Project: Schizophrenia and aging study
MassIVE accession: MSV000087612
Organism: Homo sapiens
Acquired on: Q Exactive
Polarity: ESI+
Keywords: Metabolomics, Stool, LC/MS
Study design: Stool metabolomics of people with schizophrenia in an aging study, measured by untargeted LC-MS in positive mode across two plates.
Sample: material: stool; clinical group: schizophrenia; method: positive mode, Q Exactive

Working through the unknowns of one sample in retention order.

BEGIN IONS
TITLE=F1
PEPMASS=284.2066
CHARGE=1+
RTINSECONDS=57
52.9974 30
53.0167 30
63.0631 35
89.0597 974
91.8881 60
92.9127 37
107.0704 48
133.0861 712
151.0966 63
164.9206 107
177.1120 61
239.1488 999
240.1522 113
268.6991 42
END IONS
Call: Tentatively 3,6,9,12,15-Pentaoxaheptadecan-1-ol, CCOCCOCCOCCOCCOCCO (C12H26O6, [M+NH4]+).
Candidates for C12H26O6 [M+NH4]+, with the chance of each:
- 3,6,9,12,15-Pentaoxaheptadecan-1-ol, CCOCCOCCOCCOCCOCCO (0.54)
- other (0.46)
Annotated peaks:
- 89.0597: C4H9O2+
- 107.0704: C4H11O3+
- 133.0861: C6H13O3+
- 151.0966: C6H15O4+
- 239.1488: C10H23O6+ loss of C2H7N

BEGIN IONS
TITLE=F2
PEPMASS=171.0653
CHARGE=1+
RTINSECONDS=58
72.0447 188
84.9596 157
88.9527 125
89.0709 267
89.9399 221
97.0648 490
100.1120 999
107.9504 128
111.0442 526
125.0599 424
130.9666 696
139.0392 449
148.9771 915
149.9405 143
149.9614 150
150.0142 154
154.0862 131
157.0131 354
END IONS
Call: C8H11O4+; most likely C8H10O4 as [M+H]+. No structure assigned. Much of the strong signal is not assigned to this ion.

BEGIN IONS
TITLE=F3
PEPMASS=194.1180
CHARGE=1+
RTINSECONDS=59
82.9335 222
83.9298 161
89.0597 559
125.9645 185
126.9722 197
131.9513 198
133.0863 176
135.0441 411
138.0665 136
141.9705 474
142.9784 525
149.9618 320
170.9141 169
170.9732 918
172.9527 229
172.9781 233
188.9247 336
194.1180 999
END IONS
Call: Tentative composition C11H16NO2+. This scan alone may not settle the call. Much of the strong signal is not assigned to this ion.

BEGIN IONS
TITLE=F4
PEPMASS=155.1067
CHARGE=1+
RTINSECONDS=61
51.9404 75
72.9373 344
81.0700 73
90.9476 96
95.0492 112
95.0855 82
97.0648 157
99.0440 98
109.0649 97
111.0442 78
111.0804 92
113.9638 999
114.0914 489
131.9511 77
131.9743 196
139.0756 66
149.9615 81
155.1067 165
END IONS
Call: C9H15O2+; most likely C9H14O2 as [M+H]+. No structure assigned. Much of the strong signal is not assigned to this ion.

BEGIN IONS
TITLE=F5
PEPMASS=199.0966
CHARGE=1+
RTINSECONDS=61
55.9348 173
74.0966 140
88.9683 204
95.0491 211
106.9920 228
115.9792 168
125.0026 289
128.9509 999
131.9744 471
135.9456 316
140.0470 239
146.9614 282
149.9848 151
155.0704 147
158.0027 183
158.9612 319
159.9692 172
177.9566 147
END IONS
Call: Tentative composition C10H15O4+. This scan alone may not settle the call. Much of the strong signal is not assigned to this ion.

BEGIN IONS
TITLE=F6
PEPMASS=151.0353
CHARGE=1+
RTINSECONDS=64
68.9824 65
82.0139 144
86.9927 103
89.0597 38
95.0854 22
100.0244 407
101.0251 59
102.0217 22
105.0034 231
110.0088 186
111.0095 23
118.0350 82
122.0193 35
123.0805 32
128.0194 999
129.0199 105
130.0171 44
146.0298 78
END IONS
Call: Reads as magnesium adduct ion (MgC5H7N2O2+).

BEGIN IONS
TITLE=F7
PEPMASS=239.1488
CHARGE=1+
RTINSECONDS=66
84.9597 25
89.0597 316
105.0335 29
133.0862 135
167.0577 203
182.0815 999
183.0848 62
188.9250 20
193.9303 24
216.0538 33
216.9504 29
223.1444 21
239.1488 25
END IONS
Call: Ion formula C10H23O6+; adduct and structure open. This scan alone may not settle the call. Much of the strong signal is not assigned to this ion.

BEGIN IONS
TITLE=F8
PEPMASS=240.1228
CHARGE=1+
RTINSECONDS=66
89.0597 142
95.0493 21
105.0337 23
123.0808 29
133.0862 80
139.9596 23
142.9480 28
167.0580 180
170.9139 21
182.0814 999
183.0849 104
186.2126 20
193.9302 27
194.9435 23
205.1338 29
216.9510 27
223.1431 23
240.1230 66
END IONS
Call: C12H18NO4+; most likely C12H17NO4 as [M+H]+. No structure assigned.
Annotated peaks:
- 89.0597: C4H9O2+
- 133.0862: C6H13O3+
- 167.0580: C8H9NO3+•
- 182.0814: C9H12NO3+ loss of C3H6O
- 240.1230: precursor

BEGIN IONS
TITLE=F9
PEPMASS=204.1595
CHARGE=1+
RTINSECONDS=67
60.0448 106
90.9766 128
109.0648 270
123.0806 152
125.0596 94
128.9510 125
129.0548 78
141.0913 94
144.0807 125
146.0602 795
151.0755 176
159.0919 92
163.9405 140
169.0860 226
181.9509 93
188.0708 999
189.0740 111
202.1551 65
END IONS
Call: Ion formula C10H22NO3+; adduct and structure open. This scan alone may not settle the call. Much of the strong signal is not assigned to this ion.

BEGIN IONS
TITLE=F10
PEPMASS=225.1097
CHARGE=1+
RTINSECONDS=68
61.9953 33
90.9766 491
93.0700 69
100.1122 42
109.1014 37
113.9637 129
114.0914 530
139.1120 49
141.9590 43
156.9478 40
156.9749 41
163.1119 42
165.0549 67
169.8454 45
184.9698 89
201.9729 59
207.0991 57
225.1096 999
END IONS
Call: Tentative composition C10H18NaO4+. This scan alone may not settle the call.

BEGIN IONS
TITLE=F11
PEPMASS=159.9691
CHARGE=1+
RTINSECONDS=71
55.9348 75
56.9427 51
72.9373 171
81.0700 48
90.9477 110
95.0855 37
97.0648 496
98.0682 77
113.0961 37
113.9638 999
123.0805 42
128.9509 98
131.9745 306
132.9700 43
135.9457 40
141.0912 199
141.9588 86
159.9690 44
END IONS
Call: Likely inorganic or metal-containing ion.

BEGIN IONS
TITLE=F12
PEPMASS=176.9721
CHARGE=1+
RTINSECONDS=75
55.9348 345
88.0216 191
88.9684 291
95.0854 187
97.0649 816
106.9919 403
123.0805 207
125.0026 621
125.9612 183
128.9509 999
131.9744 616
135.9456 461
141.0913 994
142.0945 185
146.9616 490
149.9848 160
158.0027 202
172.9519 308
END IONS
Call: Likely inorganic or metal-containing ion.

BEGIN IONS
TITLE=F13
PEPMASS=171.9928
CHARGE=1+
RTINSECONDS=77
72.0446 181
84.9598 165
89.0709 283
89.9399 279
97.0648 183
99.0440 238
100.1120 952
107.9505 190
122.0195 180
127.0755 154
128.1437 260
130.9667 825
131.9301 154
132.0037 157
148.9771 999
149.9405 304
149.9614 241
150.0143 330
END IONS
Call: Likely inorganic or metal-containing ion.

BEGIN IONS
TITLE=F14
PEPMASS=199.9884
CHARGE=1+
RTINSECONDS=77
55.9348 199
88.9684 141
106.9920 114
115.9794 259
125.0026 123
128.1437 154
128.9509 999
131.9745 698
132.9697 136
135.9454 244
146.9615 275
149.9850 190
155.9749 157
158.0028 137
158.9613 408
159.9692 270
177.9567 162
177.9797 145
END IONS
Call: Likely inorganic or metal-containing ion.

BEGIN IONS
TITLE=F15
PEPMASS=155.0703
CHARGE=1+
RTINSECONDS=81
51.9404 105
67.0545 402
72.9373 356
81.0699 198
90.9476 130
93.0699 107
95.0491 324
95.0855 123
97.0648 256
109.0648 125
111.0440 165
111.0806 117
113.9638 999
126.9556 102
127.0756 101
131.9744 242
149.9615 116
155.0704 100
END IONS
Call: Ion formula C8H11O3+; adduct and structure open.

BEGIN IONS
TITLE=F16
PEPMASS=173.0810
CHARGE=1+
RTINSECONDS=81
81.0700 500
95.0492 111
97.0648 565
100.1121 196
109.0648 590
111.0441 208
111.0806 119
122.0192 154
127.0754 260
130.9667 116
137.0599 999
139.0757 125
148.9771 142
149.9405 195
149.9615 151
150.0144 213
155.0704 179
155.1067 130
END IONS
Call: C8H13O4+; most likely C8H12O4 as [M+H]+. No structure assigned.
Annotated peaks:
- 81.0700: C6H9+ loss of C2H4O4
- 95.0492: C6H7O+ loss of C2H6O3
- 97.0648: C6H9O+ loss of C2H4O3
- 109.0648: C7H9O+ loss of CH2O2 + H2O
- 111.0441: C6H7O2+ loss of C2H6O2
- 111.0806: C7H11O+ loss of CH2O3
- 127.0754: C7H11O2+ loss of CH2O2
- 137.0599: C8H9O2+ loss of 2 H2O
- 155.0704: C8H11O3+ loss of H2O

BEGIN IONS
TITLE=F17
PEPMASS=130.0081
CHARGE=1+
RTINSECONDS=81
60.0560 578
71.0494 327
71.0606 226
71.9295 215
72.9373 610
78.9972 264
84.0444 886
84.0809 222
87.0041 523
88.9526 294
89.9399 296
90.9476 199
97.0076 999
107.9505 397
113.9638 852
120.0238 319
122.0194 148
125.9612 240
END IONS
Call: Unknown.

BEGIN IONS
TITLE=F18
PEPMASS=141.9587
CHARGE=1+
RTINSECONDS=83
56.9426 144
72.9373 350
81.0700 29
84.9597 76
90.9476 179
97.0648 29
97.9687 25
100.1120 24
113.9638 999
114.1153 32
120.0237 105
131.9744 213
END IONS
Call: Likely inorganic or metal-containing ion.

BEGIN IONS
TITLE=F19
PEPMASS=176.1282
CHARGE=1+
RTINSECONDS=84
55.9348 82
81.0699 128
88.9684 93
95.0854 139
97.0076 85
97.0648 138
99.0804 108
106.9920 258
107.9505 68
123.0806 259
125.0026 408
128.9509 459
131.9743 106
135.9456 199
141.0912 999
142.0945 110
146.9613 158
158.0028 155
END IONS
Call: C8H18NO3+; most likely C8H14O3 as [M+NH4]+. No structure assigned. Much of the strong signal is not assigned to this ion.

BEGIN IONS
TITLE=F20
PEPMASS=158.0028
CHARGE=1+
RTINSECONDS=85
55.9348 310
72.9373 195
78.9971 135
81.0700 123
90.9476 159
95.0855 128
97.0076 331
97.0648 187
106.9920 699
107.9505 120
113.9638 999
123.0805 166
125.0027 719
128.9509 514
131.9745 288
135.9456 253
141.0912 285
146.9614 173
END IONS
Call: Reads as iron adduct ion (FeC5H10O2+).

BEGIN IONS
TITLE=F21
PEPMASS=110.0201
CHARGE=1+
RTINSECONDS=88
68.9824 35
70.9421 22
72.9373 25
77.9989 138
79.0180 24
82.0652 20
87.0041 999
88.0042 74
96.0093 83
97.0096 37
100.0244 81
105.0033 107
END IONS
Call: Reads as magnesium adduct ion (MgC2H4N3O+). This scan alone may not settle the call.

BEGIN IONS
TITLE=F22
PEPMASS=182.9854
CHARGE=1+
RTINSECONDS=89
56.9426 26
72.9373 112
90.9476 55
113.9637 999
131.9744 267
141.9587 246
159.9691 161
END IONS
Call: Likely inorganic or metal-containing ion.

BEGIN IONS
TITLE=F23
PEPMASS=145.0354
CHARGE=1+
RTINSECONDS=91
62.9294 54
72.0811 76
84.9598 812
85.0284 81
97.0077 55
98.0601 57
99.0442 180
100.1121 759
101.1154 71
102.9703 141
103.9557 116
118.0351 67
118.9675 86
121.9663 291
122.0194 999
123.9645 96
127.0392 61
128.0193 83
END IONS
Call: Fragments with one fitting formula: 99.0442 C5H7O2+, 85.0284 C4H5O2+.

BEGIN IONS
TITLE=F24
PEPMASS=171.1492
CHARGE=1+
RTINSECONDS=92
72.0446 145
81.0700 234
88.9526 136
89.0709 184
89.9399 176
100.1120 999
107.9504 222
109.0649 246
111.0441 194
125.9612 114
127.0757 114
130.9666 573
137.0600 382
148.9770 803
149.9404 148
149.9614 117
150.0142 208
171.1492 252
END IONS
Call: Tentative composition C9H19N2O+. Much of the strong signal is not assigned to this ion.

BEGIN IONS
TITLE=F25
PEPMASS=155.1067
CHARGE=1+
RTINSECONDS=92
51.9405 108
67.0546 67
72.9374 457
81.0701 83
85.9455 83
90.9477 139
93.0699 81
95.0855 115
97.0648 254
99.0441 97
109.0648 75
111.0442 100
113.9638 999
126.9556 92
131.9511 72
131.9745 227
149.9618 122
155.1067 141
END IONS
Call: C9H15O2+; most likely C9H14O2 as [M+H]+. No structure assigned. Much of the strong signal is not assigned to this ion.
